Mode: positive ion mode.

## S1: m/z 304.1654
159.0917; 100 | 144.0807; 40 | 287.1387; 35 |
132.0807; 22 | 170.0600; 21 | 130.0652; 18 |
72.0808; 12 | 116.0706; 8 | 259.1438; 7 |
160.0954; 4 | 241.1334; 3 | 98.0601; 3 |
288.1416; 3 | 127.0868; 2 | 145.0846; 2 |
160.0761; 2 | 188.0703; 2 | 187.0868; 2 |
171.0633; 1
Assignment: Neutral losses: NH3 to 287.1387. Fragments: 287.1387 C16H19N2O3+, 159.0917 C10H11N2+, 144.0807 C10H10N+, 132.0807 C9H10N+. Likely tryptophylvaline, CC(C)C(NC(=O)C(N)Cc1c[nH]c2ccccc12)C(=O)O or a close isomer (C16H21N3O3, [M+H]+). Class: Carboxylic acids and derivatives. Elutes at 183 s.
Possible structures for C16H21N3O3 [M+H]+ (probability): tryptophylvaline, CC(C)C(NC(=O)C(N)Cc1c[nH]c2ccccc12)C(=O)O 0.75 | something else 0.25

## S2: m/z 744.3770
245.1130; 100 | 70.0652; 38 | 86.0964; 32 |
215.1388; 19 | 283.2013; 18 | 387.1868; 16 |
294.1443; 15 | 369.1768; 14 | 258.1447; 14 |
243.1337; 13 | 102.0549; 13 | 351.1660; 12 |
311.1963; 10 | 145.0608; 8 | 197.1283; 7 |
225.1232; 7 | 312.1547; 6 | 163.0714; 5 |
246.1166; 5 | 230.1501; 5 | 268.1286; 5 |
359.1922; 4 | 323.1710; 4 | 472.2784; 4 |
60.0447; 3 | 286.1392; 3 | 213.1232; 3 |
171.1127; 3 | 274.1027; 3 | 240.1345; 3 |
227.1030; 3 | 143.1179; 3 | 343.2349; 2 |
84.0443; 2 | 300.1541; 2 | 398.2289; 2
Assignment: Tentative composition C32H54N7O13+. Another ion of the same compound would help confirm this. Elutes at 185 s.

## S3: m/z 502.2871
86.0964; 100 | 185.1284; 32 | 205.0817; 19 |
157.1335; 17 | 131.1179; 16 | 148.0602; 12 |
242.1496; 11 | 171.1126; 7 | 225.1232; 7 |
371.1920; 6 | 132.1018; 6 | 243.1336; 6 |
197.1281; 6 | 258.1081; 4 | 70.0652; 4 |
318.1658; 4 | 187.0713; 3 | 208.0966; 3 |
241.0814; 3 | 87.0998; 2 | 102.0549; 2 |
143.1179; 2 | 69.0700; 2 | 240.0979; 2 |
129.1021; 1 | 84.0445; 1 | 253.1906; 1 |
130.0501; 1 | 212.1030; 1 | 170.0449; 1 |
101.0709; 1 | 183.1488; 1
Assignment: Main product ions: 205.0817 C7H13N2O5+, 185.1284 C9H17N2O2+, 86.0964 C5H12N+. C22H40N5O8+; most likely C22H39N5O8 as [M+H]+. No structure assigned. Elutes at 176 s.

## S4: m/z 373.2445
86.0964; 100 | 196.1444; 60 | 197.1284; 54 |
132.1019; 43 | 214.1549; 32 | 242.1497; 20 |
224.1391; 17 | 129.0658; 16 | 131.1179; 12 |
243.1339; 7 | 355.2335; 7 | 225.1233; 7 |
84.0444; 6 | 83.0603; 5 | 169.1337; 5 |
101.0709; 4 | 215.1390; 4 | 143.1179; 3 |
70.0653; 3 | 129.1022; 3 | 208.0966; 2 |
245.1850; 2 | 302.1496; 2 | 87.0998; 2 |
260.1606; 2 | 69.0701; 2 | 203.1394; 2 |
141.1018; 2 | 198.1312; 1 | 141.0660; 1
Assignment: Main product ions: 197.1284 C10H17N2O2+, 196.1444 C10H18N3O+, 86.0964 C5H12N+. Tentatively Gln-Leu-Ile, CCC(C)C(NC(=O)C(CC(C)C)NC(=O)C(N)CCC(N)=O)C(=O)O or a related isomer (C17H32N4O5, [M+H]+). Class: Carboxylic acids and derivatives. Elutes at 187 s.

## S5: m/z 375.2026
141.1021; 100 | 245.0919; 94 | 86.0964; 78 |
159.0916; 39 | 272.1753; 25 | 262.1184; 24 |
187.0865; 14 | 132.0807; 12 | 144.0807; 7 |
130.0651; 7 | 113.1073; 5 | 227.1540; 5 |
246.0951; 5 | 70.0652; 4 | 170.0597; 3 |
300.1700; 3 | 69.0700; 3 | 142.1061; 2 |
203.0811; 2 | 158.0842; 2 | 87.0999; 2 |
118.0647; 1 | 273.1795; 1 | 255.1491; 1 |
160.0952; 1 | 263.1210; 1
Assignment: Main product ions: 272.1753 C16H22N3O+, 262.1184 C13H16N3O3+, 245.0919 C13H13N2O3+, 159.0916 C10H11N2+, 141.1021 C7H13N2O+, 86.0964 C5H12N+. Tentatively CCC(C)C(N)C(=O)NC(Cc1c[nH]c2ccccc12)C(=O)NCC(=O)O or a related isomer (C19H26N4O4, [M+H]+). Class: Polypeptides. Elutes at 185 s.
Possible structures for C19H26N4O4 [M+H]+ (probability): CC(C)CC(N)C(=O)NC(Cc1c[nH]c2ccccc12)C(=O)NCC(=O)O 0.30 | CCC(C)C(N)C(=O)NC(Cc1c[nH]c2ccccc12)C(=O)NCC(=O)O 0.08 | something else 0.62

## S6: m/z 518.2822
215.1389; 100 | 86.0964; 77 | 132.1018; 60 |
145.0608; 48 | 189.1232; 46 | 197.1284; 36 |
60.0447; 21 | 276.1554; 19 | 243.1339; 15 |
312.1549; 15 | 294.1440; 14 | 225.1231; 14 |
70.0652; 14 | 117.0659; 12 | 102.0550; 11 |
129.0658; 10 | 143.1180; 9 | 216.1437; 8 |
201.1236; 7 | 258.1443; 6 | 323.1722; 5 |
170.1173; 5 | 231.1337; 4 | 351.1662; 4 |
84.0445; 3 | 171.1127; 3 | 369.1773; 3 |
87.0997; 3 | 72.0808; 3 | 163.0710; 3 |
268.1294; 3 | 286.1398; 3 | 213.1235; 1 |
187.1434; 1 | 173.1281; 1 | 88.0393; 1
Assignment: Peaks explained: 215.1389 C10H19N2O3+, 197.1284 C10H17N2O2+, 189.1232 C8H17N2O3+, 145.0608 C5H9N2O3+, 132.1018 C6H14NO2+, 86.0964 C5H12N+. C22H40N5O9+; most likely C22H39N5O9 as [M+H]+. No structure assigned. Elutes at 187 s.
Possible structures for C22H39N5O9 [M+H]+ (probability): CCC(C)C(NC(=O)C(N)CCC(=O)O)C(=O)NCC(=O)NC(CO)C(=O)NC(CC(C)C)C(=O)O (in silico) 0.09 | CCC(C)C(N)C(=O)NCC(=O)NC(CCC(=O)O)C(=O)NC(CC(C)C)C(=O)NC(CO)C(=O)O 0.05 | something else 0.86

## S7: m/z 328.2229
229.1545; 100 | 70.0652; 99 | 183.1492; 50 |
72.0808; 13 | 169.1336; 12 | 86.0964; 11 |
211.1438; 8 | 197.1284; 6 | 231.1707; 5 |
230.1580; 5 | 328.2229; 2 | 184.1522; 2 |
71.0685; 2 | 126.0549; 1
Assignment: Main product ions: 229.1545 C11H21N2O3+, 183.1492 C10H19N2O+, 72.0808 C4H10N+, 70.0652 C4H8N+. Tentatively Diprotin B, CC(C)CC(NC(=O)C1CCCN1C(=O)C(N)C(C)C)C(=O)O or a related isomer (C16H29N3O4, [M+H]+). Class: Carboxylic acids and derivatives. Elutes at 178 s.
Possible structures for C16H29N3O4 [M+H]+ (probability): Diprotin B, CC(C)CC(NC(=O)C1CCCN1C(=O)C(N)C(C)C)C(=O)O 0.30 | CCC(C)C(NC(=O)C1CCCN1C(=O)C(N)C(C)C)C(=O)O 0.11 | something else 0.59

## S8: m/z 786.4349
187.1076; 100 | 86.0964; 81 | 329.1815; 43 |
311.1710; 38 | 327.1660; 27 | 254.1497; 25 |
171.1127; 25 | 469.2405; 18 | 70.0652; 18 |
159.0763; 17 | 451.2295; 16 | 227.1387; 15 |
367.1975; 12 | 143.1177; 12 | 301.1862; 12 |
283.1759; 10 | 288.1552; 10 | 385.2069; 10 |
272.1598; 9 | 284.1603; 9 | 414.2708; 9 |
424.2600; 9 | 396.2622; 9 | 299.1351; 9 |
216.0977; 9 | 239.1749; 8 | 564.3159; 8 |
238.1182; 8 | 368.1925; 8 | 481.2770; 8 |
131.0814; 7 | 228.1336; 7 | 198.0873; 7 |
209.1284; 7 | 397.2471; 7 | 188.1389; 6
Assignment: Fragments: 187.1076 C8H15N2O3+, 86.0964 C5H12N+. Tentative composition C34H60N9O12+. Elutes at 185 s.

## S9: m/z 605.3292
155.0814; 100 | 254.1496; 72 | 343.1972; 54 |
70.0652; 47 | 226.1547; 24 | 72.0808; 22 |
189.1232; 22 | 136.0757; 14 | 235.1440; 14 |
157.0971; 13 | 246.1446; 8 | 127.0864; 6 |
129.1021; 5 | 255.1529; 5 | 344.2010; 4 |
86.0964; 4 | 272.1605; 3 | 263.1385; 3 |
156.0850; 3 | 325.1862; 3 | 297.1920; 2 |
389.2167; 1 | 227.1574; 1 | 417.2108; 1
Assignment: C29H45N6O8+; most likely C29H44N6O8 as [M+H]+. No structure assigned. This scan alone may not settle the call. Elutes at 177 s.
Possible structures (probability): CCC(C)C(NC(=O)C1CCCN1C(=O)C(N)C(C)C)C(=O)NC(CC(N)=O)C(=O)NC(Cc1ccc(O)cc1)C(=O)O as [M+H]+ (in silico) 0.08 | CC(C)CC1NC(=O)C(C(C)C)NC(=O)C2CCCN2C(=O)C(CC(=O)O)NC(=O)C(Cc2ccc(O)cc2)NC1=O as [M+NH4]+ 0.03 | something else 0.89

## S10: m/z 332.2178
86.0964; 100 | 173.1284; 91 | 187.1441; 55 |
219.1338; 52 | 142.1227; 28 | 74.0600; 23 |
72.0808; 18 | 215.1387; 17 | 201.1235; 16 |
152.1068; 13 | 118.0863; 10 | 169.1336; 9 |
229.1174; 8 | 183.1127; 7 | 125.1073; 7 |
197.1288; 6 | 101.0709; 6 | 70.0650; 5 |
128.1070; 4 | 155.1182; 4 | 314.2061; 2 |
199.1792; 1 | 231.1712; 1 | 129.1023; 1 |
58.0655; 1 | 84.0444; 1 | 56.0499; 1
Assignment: Fragments: 187.1441 C9H19N2O2+, 173.1284 C8H17N2O2+, 86.0964 C5H12N+. Tentatively Ile-Thr-Val, CCC(C)C(N)C(=O)NC(C(=O)NC(C(=O)O)C(C)C)C(C)O or a related isomer (C15H29N3O5, [M+H]+). Class: Polypeptides. Elutes at 178 s.
Possible structures for C15H29N3O5 [M+H]+ (probability): Ile-Thr-Val, CCC(C)C(N)C(=O)NC(C(=O)NC(C(=O)O)C(C)C)C(C)O 0.41 | Leu-Thr-Val, CC(C)CC(N)C(=O)NC(C(=O)NC(C(=O)O)C(C)C)C(C)O 0.07 | something else 0.52

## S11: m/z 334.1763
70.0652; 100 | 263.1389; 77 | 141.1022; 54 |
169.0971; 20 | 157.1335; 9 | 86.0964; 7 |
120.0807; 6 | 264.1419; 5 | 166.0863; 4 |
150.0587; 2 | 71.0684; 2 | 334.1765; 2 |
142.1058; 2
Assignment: Fragments: 263.1389 C14H19N2O3+, 70.0652 C4H8N+. Likely Ala-Pro-Phe, CC(N)C(=O)N1CCCC1C(=O)NC(Cc1ccccc1)C(=O)O or a close isomer (C17H23N3O4, [M+H]+). Class: Polypeptides. Elutes at 178 s.
Possible structures for C17H23N3O4 [M+H]+ (probability): Ala-Pro-Phe, CC(N)C(=O)N1CCCC1C(=O)NC(Cc1ccccc1)C(=O)O 0.74 | something else 0.26

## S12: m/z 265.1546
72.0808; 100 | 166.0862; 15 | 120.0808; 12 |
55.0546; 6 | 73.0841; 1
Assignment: Assigned ions: 166.0862 C9H12NO2+, 72.0808 C4H10N+. Likely Valylphenylalanine, CC(C)C(N)C(=O)NC(Cc1ccccc1)C(=O)O or a close isomer (C14H20N2O3, [M+H]+). Class: Carboxylic acids and derivatives. Elutes at 176 s.
Possible structures for C14H20N2O3 [M+H]+ (probability): Valylphenylalanine, CC(C)C(N)C(=O)NC(Cc1ccccc1)C(=O)O 0.77 | something else 0.23

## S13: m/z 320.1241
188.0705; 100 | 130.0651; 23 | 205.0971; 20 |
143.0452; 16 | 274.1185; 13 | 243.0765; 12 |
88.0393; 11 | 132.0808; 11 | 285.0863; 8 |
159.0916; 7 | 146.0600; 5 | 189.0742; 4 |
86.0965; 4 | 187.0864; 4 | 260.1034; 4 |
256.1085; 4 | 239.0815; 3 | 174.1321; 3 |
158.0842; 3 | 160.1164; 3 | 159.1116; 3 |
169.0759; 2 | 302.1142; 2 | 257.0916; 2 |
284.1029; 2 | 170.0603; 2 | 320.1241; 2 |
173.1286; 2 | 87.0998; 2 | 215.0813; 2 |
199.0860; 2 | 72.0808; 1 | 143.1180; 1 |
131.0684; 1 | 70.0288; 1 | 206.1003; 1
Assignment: Neutral losses: CH2O2 to 274.1185. Fragments: 205.0971 C11H13N2O2+, 188.0705 C11H10NO2+, 130.0651 C9H8N+. Tentatively aspartyltryptophan, NC(CC(=O)O)C(=O)NC(Cc1c[nH]c2ccccc12)C(=O)O or a related isomer (C15H17N3O5, [M+H]+). Class: Carboxylic acids and derivatives. Elutes at 175 s.
Possible structures for C15H17N3O5 [M+H]+ (probability): aspartyltryptophan, NC(CC(=O)O)C(=O)NC(Cc1c[nH]c2ccccc12)C(=O)O 0.55 | NC(CC(=O)NC(Cc1c[nH]c2ccccc12)C(=O)O)C(=O)O 0.04 | something else 0.41

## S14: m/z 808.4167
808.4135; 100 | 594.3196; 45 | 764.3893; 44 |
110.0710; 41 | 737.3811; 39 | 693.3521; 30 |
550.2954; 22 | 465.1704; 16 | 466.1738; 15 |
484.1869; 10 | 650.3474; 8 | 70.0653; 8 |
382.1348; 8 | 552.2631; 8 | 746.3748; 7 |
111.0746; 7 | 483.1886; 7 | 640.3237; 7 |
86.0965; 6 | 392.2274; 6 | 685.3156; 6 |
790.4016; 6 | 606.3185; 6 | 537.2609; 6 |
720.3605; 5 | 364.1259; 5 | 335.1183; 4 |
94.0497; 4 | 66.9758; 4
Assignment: Low-mass fragments fit 110.0710 C5H8N3+, 86.0965 C5H12N+, 70.0653 C4H8N+. Commonly read as 110.0710 (histidine immonium), 70.0653 (proline immonium), though other structures fit. Elutes at 187 s.

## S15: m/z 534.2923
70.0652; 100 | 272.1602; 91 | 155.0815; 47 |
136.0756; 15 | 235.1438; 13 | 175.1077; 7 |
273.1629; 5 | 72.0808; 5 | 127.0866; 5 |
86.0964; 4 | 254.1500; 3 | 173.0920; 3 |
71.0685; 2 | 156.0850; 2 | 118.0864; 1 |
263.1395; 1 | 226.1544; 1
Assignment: Fragment formulas: 272.1602 C12H22N3O4+, 155.0815 C7H11N2O2+, 70.0652 C4H8N+. Tentative composition C26H40N5O7+. Elutes at 182 s.

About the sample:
Species named by the depositors: Mammalia
Instrument: Q Exactive
Extract: 50% methanol
Method: LC-MS/MS, Q Exactive, DDA
Material: in vitro digested food
Data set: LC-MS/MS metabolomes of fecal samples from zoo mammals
Tags: Feces
